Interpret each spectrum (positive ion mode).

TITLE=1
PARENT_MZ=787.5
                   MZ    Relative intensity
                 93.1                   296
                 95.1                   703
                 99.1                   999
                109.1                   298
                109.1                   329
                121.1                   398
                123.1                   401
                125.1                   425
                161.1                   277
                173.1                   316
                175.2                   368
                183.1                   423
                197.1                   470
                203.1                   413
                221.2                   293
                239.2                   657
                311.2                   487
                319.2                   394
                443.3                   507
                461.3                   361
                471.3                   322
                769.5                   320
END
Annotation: Best ion formula, uncertain: C45H71O11+. Retention 4.1 min.
Possible structures for C45H72O12 [M+H-H2O]+ (probability): Oligomycin B, CCC1C=CC=CCC(C)C(O)C(C)(O)C(=O)C(C)C(O)C(C)C(=O)C(C)C(O)C(C)C=CC(=O)OC2C(C)C(CC1)OC1(OC(CC(C)O)C(C)CC1=O)C2C 30% | none of these 70%

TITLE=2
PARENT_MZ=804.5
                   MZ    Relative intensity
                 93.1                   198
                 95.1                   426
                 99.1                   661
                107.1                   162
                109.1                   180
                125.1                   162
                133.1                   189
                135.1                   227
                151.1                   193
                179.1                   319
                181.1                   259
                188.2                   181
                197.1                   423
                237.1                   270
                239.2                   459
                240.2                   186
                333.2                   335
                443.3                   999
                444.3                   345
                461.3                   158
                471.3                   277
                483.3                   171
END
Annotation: Best ion formula, uncertain: C45H74NO11+. Retention 4.4 min.

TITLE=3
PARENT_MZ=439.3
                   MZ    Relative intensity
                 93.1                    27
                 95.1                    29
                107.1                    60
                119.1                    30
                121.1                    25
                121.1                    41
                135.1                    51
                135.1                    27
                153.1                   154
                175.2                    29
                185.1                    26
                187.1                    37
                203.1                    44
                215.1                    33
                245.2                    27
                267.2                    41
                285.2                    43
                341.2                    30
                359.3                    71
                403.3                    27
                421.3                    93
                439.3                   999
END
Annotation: Best ion formula, uncertain: C29H43O3+. Retention 4.4 min.

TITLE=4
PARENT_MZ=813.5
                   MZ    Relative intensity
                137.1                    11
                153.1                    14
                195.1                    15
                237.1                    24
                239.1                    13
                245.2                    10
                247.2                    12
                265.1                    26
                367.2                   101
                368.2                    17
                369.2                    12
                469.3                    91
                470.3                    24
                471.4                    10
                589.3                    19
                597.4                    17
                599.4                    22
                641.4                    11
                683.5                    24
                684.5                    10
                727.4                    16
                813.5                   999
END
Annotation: Tentatively oligomycin A, CCC1C=CC=CCC(C)C(O)C(C)(O)C(=O)C(C)C(O)C(C)C(=O)C(C)C(O)C(C)C=CC(=O)OC2C(C)C(CC1)OC1(CCC(C)C(CC(C)O)O1)C2C (C45H74O11, [M+Na]+). Likely class: Macrolides and analogues. Retention 4.4 min.
Possible structures for C45H74O11 [M+Na]+ (probability): oligomycin A, CCC1C=CC=CCC(C)C(O)C(C)(O)C(=O)C(C)C(O)C(C)C(=O)C(C)C(O)C(C)C=CC(=O)OC2C(C)C(CC1)OC1(CCC(C)C(CC(C)O)O1)C2C 63% | CCC1C=CC=CCC(C)C(O)C(C)(O)C(=O)C(C)C(O)C(C)C(=O)C(C)C(O)C(C)C=CC(=O)OC2C(C)C(CC1)OC1(CCCC(CC(C)O)O1)C2CC 9% | CCC1C2CCC(C)C=CC=CCC(C)C(O)C(C)(O)C(=O)C(C)C(O)C(C)C(=O)C(C)C(O)C(C)C=CC(=O)OC1C(C)C1(CCC(C)C(CC(C)O)O1)O2 3% | none of these 25%

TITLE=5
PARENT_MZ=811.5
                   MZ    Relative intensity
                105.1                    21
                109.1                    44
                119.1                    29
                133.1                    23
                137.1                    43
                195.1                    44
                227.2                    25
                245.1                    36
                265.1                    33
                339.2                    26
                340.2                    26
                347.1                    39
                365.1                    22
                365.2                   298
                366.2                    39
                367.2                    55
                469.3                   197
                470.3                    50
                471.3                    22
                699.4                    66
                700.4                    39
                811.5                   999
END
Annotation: Likely formula C45H72O11 ([M+Na]+, ion C45H72NaO11+). Likely class: Macrolides and analogues. Retention 4.6 min.
Possible structures for C45H72O11 [M+Na]+ (probability): CCC1C=CC=CCC(C)C(O)C(C)(O)C(=O)C(C)C(=O)C(C)C(=O)C(C)C(O)C(C)C=CC(=O)OC2C(C)C(CC1)OC1(CCC(C)C(CC(C)O)O1)C2C (in silico) 11% | CCC1C=CC=CCC(C)C(O)C(C)(O)C(=O)C(C)C(O)C(C)C(=O)C(C)C(=O)C(C)C=CC(=O)OC2C(C)C(CC1)OC1(CCC(C)C(CC(C)O)O1)C2C (in silico) 9% | none of these 80%

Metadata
MS platform: Maxis II HD Bruker q-TOF
Run type: standard
Title: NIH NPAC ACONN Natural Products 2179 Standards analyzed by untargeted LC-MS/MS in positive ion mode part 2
